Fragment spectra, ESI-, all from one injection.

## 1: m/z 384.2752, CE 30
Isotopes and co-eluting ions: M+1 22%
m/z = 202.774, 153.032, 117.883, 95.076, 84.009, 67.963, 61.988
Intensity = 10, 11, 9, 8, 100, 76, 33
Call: Best ion formula, uncertain: C21H38NO5-. Eluted at 837 s.

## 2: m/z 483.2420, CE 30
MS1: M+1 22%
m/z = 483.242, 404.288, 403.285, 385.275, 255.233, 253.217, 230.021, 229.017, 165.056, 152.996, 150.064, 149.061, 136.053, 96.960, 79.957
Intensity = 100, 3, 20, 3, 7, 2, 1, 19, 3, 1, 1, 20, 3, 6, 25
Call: Precursor loses SO3 to 403.285. C25H39O7S-; most likely C25H40O7S as [M-H]-. No structure assigned. Eluted at 837 s.
Possible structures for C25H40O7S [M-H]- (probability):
Cc1c(OS(=O)(=O)O)cc2c(c1C)OC(C)(CCCC(C)CCCC(C)CCC(=O)O)CC2 (in silico) (0.13)
not listed (0.87)

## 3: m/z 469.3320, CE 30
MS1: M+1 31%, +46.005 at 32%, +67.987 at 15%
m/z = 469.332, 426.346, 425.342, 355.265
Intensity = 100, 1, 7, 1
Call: Precursor loses CO2 to 425.342. C30H45O4-; most likely C30H46O4 as [M-H]-. No structure assigned. Eluted at 837 s.
Possible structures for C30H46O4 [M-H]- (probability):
enoxolone, CC1(C(=O)O)CCC2(C)CCC3(C)C(=CC(=O)C4C5(C)CCC(O)C(C)(C)C5CCC43C)C2C1 (0.16)
CC(=CCCC(C)C1CCC2(C)C3=CCC4C(C)(C)C(=O)CCC4(C)C3C(O)CC12C)C(=O)O (0.04)
11-Keto-beta-boswellic acid, CC1CCC2(C)CCC3(C)C(=CC(=O)C4C5(C)CCC(O)C(C)(C(=O)O)C5CCC43C)C2C1C (0.03)
not listed (0.77)

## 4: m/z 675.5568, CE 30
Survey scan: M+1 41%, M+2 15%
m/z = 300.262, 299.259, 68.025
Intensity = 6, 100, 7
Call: Best ion formula, uncertain: C42H75O6-. Eluted at 838 s.

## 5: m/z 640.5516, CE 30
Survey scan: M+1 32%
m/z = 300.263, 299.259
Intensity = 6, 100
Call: Tentatively the lipid Cer 36:1;O3 (C36H71NO4, [M+CH3COO]-). Eluted at 838 s.

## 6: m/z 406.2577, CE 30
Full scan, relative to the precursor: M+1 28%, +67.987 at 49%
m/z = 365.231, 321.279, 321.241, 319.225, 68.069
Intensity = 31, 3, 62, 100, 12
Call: Best ion formula, uncertain: C21H37NNaO5-. Another ion of the same compound would help confirm this. Eluted at 839 s.

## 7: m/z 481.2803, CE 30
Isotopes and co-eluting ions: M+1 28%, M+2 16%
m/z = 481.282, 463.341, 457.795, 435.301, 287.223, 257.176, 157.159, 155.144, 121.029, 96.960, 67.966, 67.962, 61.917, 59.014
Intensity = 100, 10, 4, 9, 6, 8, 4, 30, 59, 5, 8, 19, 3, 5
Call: Best ion formula, uncertain: C26H41O8-. Eluted at 839 s.
Possible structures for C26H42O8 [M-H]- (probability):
CCCCCCCCCCOCCOCCOCCOCCOC(=O)c1ccccc1C(=O)O (0.49)
not listed (0.51)

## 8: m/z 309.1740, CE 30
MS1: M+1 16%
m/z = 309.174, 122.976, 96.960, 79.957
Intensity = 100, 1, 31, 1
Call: [M-H]- of C14H30O5S; probably C12-ae1s (tentative), CCCCCCCCCCCCOCCOS(=O)(=O)O or a near isomer. Likely class: Organic sulfuric acids and derivatives. Eluted at 840 s.
Possible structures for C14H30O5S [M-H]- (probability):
C12-ae1s (tentative), CCCCCCCCCCCCOCCOS(=O)(=O)O (0.81)
not listed (0.19)

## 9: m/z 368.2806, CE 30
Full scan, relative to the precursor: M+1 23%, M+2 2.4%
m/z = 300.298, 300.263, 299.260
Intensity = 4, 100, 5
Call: Best ion formula, uncertain: C21H38NO4-. This scan alone may not settle the call. Some main peaks are unassigned, so the spectrum may be mixed. Eluted at 841 s.

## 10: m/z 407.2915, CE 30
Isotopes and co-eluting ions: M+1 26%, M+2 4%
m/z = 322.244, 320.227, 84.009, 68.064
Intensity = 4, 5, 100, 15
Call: Formula candidates: C23H39N2O4- (47% of fragment height). Eluted at 842 s.

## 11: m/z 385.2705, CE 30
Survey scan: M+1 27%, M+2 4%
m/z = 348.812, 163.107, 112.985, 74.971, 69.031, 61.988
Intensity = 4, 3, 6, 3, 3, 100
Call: Best ion formula, uncertain: C20H37N2O5-. Eluted at 842 s.

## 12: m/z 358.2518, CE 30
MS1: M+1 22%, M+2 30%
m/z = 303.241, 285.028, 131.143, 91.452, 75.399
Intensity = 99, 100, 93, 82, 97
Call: Best ion formula, uncertain: C20H37ClNO2-. Another ion of the same compound would help confirm this. Some main peaks are unassigned, so the spectrum may be mixed. Eluted at 842 s.

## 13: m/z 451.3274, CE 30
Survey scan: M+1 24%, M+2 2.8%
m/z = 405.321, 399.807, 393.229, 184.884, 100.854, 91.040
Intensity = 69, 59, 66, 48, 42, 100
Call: Precursor loses CH2O2 to 405.321. Best ion formula, uncertain: C23H47O8-. Some main peaks are unassigned, so the spectrum may be mixed. Eluted at 843 s.

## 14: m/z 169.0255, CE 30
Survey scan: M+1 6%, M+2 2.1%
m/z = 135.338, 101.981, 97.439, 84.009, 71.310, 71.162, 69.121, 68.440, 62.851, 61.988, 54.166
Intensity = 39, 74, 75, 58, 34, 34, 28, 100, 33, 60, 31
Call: Best ion formula, uncertain: C6H5N2O4-. Some main peaks are unassigned, so the spectrum may be mixed. Eluted at 844 s.

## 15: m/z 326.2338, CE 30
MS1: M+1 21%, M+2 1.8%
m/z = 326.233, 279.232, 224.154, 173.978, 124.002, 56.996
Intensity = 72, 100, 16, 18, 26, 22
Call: C18H32NO4-; most likely C18H33NO4 as [M-H]-. No structure assigned. Eluted at 844 s.

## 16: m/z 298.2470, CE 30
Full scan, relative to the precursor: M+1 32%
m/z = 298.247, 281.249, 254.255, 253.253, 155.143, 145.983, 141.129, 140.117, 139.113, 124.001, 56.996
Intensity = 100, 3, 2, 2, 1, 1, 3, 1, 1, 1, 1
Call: The ion is C18H33O3-. What was isolated is the M+1 isotope of that ion. Eluted at 844 s.

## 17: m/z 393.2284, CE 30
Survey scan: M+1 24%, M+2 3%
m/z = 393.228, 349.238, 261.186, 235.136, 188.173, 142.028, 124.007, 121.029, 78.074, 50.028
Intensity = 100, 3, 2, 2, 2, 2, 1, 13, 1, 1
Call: Precursor loses CO2 to 349.238, C5H8O4 to 261.186. Best ion formula, uncertain: C22H33O6-. This scan alone may not settle the call. Eluted at 845 s.

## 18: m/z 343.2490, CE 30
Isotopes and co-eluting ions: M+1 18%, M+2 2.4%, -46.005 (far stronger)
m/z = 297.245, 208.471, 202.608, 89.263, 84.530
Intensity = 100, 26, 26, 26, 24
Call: The ion is C19H35O5-. This scan alone may not settle the call. Some main peaks are unassigned, so the spectrum may be mixed. Eluted at 846 s.

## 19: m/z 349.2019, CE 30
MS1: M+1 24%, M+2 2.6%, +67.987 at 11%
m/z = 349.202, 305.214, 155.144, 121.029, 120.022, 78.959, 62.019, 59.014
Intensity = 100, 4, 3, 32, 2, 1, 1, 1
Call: C20H29O5-; most likely C20H30O5 as [M-H]-. No structure assigned. Likely class: Benzene and substituted derivatives. Eluted at 849 s.
Possible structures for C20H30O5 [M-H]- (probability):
CCCCCCCCCCOCCOC(=O)c1ccc(C(=O)O)cc1 (in silico) (0.14)
not listed (0.86)

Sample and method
MS platform: Thermo Scientific Q Exactive Plus
Accession: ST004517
